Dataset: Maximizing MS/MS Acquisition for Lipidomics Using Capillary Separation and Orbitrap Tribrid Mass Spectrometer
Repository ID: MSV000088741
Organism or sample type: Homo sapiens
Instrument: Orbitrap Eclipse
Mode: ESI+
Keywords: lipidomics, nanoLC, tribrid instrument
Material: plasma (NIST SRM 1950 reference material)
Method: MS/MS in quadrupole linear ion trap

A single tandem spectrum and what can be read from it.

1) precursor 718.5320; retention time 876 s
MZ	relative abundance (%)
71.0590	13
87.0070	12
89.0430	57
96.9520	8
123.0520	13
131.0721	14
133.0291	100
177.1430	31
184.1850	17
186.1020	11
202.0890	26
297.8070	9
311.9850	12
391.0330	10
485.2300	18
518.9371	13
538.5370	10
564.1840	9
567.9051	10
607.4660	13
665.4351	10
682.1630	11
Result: No confident formula. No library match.
